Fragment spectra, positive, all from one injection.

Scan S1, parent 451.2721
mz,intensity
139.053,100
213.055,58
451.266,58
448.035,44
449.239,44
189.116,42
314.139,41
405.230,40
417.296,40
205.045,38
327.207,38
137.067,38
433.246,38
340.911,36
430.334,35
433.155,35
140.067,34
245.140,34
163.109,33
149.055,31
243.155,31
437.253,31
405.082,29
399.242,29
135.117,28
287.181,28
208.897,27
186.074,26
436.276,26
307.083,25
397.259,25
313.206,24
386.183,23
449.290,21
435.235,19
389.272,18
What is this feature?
Precursor loses C2H6O to 405.230. Low-mass fragments fit 135.117 C10H15+. Formula: undetermined. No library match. Eluted at 4.6 min.

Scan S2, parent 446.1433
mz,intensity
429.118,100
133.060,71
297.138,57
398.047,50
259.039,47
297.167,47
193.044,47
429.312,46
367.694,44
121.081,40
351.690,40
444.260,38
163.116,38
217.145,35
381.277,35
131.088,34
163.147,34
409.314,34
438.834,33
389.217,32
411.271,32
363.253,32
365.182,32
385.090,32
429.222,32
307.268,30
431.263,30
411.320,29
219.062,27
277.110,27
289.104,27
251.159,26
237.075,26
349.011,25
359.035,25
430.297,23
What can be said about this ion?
Precursor loses NH3 to 429.118. Tentative formulas, best first: C14H28N3O11S+ (score 0.09, explains 58%). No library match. Eluted at 5.2 min.

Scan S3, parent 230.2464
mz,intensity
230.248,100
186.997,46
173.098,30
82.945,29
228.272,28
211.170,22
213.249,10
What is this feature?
Best ion formula, uncertain: C14H32NO+. This scan alone may not settle the call. Eluted at 5.3 min.

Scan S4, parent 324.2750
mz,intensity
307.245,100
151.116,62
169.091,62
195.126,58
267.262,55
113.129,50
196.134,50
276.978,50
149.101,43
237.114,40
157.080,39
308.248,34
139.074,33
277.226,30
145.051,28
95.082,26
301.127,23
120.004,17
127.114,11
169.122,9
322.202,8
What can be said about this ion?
Best ion formula, uncertain: C16H38NO5+. Much of the strong signal is not assigned to this ion. Eluted at 5.3 min.

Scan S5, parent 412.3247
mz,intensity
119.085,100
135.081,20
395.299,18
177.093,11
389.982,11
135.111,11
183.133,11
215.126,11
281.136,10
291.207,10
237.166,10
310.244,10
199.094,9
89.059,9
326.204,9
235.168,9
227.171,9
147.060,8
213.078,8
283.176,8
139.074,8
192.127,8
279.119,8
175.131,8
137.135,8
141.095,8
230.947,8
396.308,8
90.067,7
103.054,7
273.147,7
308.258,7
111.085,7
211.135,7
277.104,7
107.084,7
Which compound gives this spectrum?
Precursor loses NH3 to 395.299. Low-mass fragments fit 135.111 C5H15N2O2+, 119.085 C9H11+, 89.059 C4H9O2+. Formula: undetermined. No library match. Eluted at 5.4 min.

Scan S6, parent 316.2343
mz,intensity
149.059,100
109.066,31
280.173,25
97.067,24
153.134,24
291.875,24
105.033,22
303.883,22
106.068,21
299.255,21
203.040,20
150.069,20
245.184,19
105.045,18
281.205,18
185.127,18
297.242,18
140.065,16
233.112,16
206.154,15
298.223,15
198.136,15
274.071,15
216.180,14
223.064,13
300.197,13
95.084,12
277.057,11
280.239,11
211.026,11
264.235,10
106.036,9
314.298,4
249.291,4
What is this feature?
Precursor loses H2O to 298.223. Low-mass fragments fit 109.066 C7H9O+. Formula: undetermined. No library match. Eluted at 5.7 min.

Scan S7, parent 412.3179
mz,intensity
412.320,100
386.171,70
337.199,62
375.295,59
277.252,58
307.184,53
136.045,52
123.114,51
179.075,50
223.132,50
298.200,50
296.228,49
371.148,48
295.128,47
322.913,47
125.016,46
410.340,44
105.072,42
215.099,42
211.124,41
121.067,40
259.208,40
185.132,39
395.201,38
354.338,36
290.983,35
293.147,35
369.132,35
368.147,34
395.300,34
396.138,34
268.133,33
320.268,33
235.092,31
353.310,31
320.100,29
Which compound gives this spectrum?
Ion formula C22H42N3O4+; adduct and structure open. This scan alone may not settle the call. Much of the strong signal is not assigned to this ion. Eluted at 6.0 min.

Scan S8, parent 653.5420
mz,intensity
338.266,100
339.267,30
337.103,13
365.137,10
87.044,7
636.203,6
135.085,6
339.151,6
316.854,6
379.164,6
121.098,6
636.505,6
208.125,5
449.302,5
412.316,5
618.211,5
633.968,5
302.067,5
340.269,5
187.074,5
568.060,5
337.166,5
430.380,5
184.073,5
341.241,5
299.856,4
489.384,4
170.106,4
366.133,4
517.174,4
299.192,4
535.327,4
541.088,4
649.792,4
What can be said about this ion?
Best ion formula, uncertain: C36H74N2NaO6+. This ion alone may not settle the call. Eluted at 6.1 min.
Fragment ions: m/z 87.044 C4H7O2+; m/z 299.192 C13H28N2NaO4+

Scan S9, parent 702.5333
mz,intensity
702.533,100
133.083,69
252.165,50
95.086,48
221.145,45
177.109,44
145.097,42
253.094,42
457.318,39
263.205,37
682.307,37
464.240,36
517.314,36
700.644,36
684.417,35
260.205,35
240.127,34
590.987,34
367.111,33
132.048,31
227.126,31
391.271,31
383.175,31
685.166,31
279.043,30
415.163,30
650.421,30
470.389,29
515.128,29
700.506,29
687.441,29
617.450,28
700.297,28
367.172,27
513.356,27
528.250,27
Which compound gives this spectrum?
Best ion formula, uncertain: C35H76NO12+. This spectrum alone may not be enough to confirm it. Much of the strong signal is not assigned to this ion. Eluted at 6.7 min.

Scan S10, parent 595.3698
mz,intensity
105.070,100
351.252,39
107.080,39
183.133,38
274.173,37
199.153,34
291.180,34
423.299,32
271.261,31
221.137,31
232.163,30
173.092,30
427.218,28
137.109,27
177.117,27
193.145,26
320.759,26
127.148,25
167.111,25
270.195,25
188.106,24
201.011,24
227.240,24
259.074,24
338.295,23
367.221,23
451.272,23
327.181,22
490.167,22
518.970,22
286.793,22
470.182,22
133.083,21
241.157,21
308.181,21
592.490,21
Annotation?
Precursor loses C12H20O10 to 271.261. Low-mass fragments fit 127.148 C9H19+, 107.080 C3H11N2O2+, 105.070 C8H9+. Formula: undetermined. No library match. Eluted at 7.0 min.

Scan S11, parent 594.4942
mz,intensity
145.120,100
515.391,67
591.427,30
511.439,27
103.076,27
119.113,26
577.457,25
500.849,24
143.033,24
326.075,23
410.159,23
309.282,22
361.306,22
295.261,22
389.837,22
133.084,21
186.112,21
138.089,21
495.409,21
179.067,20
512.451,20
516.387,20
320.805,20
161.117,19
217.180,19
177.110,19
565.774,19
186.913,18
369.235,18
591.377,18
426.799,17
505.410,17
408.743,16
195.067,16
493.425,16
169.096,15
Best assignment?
Ion formula C32H68NO8+; adduct and structure open. This scan alone may not settle the call. Much of the strong signal is not assigned to this ion. Eluted at 7.7 min.

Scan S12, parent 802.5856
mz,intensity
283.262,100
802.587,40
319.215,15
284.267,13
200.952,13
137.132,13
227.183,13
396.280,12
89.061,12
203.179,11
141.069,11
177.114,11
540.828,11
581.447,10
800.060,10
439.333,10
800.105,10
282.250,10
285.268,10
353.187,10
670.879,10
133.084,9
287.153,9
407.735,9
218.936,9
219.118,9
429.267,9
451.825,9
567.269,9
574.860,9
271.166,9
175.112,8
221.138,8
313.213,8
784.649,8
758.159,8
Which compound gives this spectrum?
Low-mass fragments fit 137.132 C10H17+, 89.061 C4H9O2+. Formula: undetermined. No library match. Eluted at 7.7 min.

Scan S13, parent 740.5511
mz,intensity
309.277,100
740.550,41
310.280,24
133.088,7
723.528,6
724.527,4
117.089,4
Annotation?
Best ion formula, uncertain: C38H78NO12+. Eluted at 7.9 min.
Fragment ions: m/z 309.277 C20H37O2+; m/z 723.528 C38H75O12+ (NH3 lost); m/z 740.550 C38H78NO12+ (precursor)

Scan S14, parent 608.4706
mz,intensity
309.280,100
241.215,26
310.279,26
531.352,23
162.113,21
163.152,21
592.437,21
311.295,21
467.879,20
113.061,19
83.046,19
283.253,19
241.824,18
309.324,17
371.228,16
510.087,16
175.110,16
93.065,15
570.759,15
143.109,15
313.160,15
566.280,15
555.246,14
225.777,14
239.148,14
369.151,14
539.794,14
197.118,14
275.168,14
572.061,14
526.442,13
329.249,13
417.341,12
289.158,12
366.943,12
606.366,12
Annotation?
Low-mass fragments fit 113.061 C6H9O2+. Formula: undetermined. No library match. Eluted at 8.0 min.

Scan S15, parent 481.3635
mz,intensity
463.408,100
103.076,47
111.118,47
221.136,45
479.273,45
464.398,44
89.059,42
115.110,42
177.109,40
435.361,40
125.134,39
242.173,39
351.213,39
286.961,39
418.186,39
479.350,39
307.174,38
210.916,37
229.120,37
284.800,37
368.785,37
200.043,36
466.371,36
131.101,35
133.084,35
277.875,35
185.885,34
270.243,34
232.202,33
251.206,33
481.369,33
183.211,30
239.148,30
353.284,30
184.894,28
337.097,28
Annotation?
Low-mass fragments fit 111.118 C8H15+, 89.059 C4H9O2+. Commonly read as 89.059 (polyethylene glycol unit), though other structures fit. Formula: undetermined. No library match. Eluted at 8.3 min.

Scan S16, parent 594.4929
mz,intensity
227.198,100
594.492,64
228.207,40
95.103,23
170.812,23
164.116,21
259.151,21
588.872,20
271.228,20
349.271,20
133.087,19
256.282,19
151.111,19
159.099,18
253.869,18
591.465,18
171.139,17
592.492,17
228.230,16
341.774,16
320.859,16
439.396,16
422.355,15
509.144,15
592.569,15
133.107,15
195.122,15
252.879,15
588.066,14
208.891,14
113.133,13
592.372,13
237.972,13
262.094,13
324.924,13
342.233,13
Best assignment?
Low-mass fragments fit 171.139 C10H19O2+, 113.133 C8H17+. Formula: undetermined. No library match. Eluted at 9.0 min.

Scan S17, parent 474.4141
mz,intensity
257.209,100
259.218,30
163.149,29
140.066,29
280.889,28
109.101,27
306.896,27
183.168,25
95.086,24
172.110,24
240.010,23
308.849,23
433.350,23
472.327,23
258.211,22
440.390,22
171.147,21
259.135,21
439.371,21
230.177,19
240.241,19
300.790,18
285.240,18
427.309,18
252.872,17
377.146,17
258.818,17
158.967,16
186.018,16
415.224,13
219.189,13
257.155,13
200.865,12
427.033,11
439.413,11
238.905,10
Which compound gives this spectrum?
Best ion formula, uncertain: C27H56NO5+. Much of the strong signal is not assigned to this ion. Eluted at 9.4 min.

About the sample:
Organism or sample type: Homo sapiens
Acquired on: maXis
Study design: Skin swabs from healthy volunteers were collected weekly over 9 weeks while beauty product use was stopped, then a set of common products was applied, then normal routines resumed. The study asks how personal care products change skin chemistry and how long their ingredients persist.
Clinical group: healthy
Method: C18 positive ESI, maXis Q-TOF
Material: skin swab, Arm
Time: week 9
Treatment: personal products resumed
Study: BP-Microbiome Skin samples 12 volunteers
